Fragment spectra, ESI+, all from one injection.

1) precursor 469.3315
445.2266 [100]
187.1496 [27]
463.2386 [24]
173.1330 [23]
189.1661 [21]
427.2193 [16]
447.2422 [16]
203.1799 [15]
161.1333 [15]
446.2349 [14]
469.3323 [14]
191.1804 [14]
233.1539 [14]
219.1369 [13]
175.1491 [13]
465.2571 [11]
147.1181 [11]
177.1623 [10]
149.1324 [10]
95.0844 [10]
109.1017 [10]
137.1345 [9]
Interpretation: Ion formula C30H45O4+; adduct and structure open. Some main peaks are unassigned, so the spectrum may be mixed. Eluted at 6.0 min.

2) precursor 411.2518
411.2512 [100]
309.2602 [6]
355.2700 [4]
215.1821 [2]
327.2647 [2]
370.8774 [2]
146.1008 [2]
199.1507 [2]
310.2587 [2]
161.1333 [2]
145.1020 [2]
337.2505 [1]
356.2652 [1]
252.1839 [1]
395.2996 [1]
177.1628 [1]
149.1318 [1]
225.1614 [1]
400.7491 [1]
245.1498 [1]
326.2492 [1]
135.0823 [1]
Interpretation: Ion formula C24H36NaO4+; adduct and structure open. This scan alone may not settle the call. Eluted at 6.0 min.

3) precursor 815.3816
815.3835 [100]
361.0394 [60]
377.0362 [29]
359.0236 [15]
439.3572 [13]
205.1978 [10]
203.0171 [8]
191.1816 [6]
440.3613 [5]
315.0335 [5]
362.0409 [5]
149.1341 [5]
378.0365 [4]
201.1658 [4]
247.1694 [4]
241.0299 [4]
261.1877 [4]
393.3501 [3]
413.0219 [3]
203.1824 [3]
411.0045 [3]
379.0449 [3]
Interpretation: C41H60NaO15+; most likely C41H60O15 as [M+Na]+. No structure assigned. Eluted at 6.3 min.
Chance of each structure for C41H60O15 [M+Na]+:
Betavulgaroside II, CC1(C)CCC2(C(=O)O)CCC3(C)C(=CCC4C5(C)CCC(OC6OC(C(=O)O)C7OC(O)(C(=O)O)C(OCC(=O)O)OC7C6O)C(C)(C)C5CCC43C)C2C1, p=18%
CC1(C)CCC2(C(=O)O)C=CC3(C)C(=CCC4C5(C)CCC(OC6OC(C(=O)O)C(O)C(OC(OCC(=O)O)C(O)C(=O)O)C6O)C(C)(C)C5CCC43C)C2C1 (in silico), p=3%
not listed, p=79%
Peaks:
m/z 203.0171 C5H8NaO7+
m/z 247.1694 C16H23O2+
m/z 315.0335 C10H12NaO10+
m/z 359.0236 C11H12NaO12+
m/z 361.0394 C11H14NaO12+
m/z 815.3835 C41H60NaO15+ (precursor)

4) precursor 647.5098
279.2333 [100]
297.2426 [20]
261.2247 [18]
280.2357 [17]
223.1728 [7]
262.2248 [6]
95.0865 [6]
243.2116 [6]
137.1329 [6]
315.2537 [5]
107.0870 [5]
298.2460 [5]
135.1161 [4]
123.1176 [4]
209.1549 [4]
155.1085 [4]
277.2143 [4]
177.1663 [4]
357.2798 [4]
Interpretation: Ion formula probably C36H71O9+. Eluted at 6.3 min.
Peaks:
m/z 95.0865 C7H11+
m/z 137.1329 C10H17+
m/z 243.2116 C18H27+
m/z 279.2333 C18H31O2+
m/z 297.2426 C18H33O3+
m/z 315.2537 C18H35O4+

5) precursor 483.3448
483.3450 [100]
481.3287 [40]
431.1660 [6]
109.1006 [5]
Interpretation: Ion formula probably C29H48NaO4+. This ion alone may not settle the call. Eluted at 6.7 min.

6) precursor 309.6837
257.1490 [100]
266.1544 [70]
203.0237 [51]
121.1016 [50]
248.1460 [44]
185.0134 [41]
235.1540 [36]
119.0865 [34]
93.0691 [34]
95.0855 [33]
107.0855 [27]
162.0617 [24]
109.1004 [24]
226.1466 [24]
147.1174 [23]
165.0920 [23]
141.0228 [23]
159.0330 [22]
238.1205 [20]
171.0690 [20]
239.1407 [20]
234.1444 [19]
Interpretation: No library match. No formula scored well. Small ions: 107.0855 C8H11+, 95.0855 C7H11+. Eluted at 6.8 min.

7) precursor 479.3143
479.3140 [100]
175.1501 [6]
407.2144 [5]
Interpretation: Ion formula C29H44NaO4+; adduct and structure open. This ion alone may not settle the call. Eluted at 6.8 min.

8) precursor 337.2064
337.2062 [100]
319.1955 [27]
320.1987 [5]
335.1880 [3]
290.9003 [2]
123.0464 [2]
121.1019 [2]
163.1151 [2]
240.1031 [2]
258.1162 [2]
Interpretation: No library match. Formula candidates: C17H29N4OS+ (score 0.49, explains 54%). Mass differences fit H2O to 319.1955. Small ions: 121.1019 C9H13+. Eluted at 7.0 min.

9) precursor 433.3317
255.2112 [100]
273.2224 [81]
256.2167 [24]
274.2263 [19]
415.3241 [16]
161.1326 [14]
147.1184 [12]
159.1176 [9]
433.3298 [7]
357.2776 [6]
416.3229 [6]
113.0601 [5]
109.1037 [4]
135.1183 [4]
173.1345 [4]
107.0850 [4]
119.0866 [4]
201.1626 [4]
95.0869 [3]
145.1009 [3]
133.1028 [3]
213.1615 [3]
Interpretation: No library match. Formula candidates: C27H45O4+ (score 0.93, explains 42%). Under C27H45O4+: fragment formulas: 273.2224 C19H29O+, 255.2112 C19H27+, 161.1326 C12H17+, 159.1176 C12H15+, 119.0866 C9H11+, 113.0601 C6H9O2+, 107.0850 C8H11+. Eluted at 7.3 min.

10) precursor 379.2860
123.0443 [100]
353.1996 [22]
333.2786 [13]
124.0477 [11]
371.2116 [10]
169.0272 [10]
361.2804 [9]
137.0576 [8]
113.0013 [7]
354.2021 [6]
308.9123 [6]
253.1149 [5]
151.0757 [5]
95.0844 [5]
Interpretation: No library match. Formula candidates: C23H39O4+ (score 0.68, explains 33%). Under C23H39O4+: main product ions: 333.2786 C22H37O2+, 151.0757 C9H11O2+, 123.0443 C7H7O2+. Eluted at 7.3 min.

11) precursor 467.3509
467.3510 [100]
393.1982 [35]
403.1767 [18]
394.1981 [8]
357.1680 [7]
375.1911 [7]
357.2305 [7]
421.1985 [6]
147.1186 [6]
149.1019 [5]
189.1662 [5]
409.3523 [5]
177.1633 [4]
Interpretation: Ion formula probably C29H48NaO3+. This scan alone may not settle the call. Eluted at 7.4 min.

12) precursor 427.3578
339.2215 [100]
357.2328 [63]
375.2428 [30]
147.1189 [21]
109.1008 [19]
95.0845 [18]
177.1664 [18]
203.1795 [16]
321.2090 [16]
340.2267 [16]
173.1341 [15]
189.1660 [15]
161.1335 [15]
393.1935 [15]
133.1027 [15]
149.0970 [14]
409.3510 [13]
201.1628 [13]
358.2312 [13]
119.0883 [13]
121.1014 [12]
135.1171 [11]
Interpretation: Ion formula C29H47O2+; adduct and structure open. This scan alone may not settle the call. Some main peaks are unassigned, so the spectrum may be mixed. Eluted at 7.4 min.

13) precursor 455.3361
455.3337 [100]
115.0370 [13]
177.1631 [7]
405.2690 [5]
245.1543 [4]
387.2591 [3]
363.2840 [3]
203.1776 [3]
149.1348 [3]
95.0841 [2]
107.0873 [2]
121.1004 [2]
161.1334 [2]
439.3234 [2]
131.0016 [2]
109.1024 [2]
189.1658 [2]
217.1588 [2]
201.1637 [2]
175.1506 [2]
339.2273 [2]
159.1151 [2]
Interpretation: Ion formula probably C24H48NaO6+. Eluted at 7.5 min.

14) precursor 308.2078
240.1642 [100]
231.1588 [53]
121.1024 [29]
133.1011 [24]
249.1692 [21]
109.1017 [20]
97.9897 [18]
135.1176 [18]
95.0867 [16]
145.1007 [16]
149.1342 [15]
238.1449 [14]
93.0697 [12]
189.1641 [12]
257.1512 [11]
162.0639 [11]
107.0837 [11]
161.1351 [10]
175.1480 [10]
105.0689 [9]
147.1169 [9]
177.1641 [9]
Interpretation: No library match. No formula scored well. Small ions: 147.1169 C11H15+, 133.1011 C10H13+, 93.0697 C7H9+. Eluted at 7.6 min.

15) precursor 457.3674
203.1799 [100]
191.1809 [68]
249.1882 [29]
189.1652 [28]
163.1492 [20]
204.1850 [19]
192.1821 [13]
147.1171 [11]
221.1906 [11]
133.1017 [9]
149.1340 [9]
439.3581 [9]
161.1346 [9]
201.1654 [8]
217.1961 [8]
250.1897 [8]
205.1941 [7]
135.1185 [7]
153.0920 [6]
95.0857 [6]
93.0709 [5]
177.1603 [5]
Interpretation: Tentatively Oleanolic acid, CC1(C)CCC2(C(=O)O)CCC3(C)C(=CCC4C5(C)CCC(O)C(C)(C)C5CCC43C)C2C1 or a related isomer (C30H48O3, [M+H]+). Class: Prenol lipids. Eluted at 7.9 min.
Chance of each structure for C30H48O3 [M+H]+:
Oleanolic acid, CC1(C)CCC2(C(=O)O)CCC3(C)C(=CCC4C5(C)CCC(O)C(C)(C)C5CCC43C)C2C1, p=21%
Ursolic acid, CC1CCC2(C(=O)O)CCC3(C)C(=CCC4C5(C)CCC(O)C(C)(C)C5CCC43C)C2C1C, p=12%
Katonic acid, CC1(C(=O)O)CCC2(C)CCC3(C)C(=CCC4C5(C)CCC(O)C(C)(C)C5CCC43C)C2C1, p=7%
Ursolic acid (Malol), CC1CC(C(=O)O)C2CCC3(C)C(=CCC4C5(C)CCC(O)C(C)(C)C5CCC43C)C2C1C, p=5%
Oleanolic Acid (Caryophyllin), CC1(C)CC(C(=O)O)C2CCC3(C)C(=CCC4C5(C)CCC(O)C(C)(C)C5CCC43C)C2C1, p=5%
not listed, p=50%
Peaks:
m/z 93.0709 C7H9+
m/z 95.0857 C7H11+
m/z 133.1017 C10H13+
m/z 147.1171 C11H15+
m/z 153.0920 C9H13O2+
m/z 163.1492 C12H19+
m/z 189.1652 C14H21+
m/z 191.1809 C14H23+
m/z 201.1654 C15H21+
m/z 203.1799 C15H23+
m/z 217.1961 C16H25+
m/z 221.1906 C15H25O+
m/z 439.3581 C30H47O2+ (loss of H2O)

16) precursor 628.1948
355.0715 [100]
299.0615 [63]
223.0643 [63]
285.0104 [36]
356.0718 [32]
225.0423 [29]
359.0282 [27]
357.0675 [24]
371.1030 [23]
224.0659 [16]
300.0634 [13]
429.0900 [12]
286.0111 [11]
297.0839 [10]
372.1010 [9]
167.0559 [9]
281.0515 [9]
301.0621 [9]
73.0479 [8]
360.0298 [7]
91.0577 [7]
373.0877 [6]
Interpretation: Reads as siloxane background ion. Eluted at 9.2 min.

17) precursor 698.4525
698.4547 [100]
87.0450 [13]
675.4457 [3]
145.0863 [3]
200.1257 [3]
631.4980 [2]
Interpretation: Reads as siloxane background ion. This scan alone may not settle the call. Eluted at 9.7 min.

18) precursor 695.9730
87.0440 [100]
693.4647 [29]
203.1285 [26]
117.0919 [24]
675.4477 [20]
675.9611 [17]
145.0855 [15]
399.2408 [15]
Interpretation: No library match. No formula scored well. Small ions: 117.0919 C6H13O2+, 87.0440 C4H7O2+. Eluted at 9.7 min.

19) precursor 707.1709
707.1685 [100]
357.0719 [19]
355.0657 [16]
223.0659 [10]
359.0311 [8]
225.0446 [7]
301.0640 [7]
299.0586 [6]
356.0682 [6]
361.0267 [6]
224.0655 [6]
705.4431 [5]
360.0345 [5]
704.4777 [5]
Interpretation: Reads as siloxane background ion. This scan alone may not settle the call. Eluted at 9.7 min.

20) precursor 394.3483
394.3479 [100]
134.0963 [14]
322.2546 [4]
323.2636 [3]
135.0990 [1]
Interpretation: Likely DODPA, CC(C)(C)CC(C)(C)c1ccc(Nc2ccc(C(C)(C)CC(C)(C)C)cc2)cc1 (C28H43N, [M+H]+). Class: Benzene and substituted derivatives. Eluted at 10.1 min.
Chance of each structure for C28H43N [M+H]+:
DODPA, CC(C)(C)CC(C)(C)c1ccc(Nc2ccc(C(C)(C)CC(C)(C)C)cc2)cc1, p=71%
CCCCCC(C)(C)c1ccc(Nc2ccc(C(C)(C)CCCCC)cc2)cc1, p=12%
CCC(C)(C)C(C)(C)c1ccc(Nc2ccc(C(C)(C)C(C)(C)CC)cc2)cc1, p=4%
not listed, p=13%
Peaks:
m/z 134.0963 C9H12N+
m/z 322.2546 C23H32N+ (piece *C(C)(C)c1ccc(Nc2ccc(C(C)(C)CC(C)(C)C)cc2)cc1)
m/z 394.3479 C28H44N+ (precursor)

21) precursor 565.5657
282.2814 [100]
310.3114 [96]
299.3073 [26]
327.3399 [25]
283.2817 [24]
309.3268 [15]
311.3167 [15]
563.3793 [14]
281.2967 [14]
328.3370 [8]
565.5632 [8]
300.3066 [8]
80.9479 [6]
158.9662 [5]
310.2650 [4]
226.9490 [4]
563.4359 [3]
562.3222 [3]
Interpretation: Ion formula C36H73N2O2+; adduct and structure open. Eluted at 10.2 min.

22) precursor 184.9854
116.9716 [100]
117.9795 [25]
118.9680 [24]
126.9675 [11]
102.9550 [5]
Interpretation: Reads as inorganic or metal-containing ion. Eluted at 10.4 min.

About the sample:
Source: Mus musculus
Mass spectrometer: maXis
Study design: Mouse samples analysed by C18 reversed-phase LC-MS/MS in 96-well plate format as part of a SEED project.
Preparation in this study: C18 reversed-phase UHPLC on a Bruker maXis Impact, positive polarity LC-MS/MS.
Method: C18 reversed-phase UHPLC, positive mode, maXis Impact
Project: SEED - select analysis files
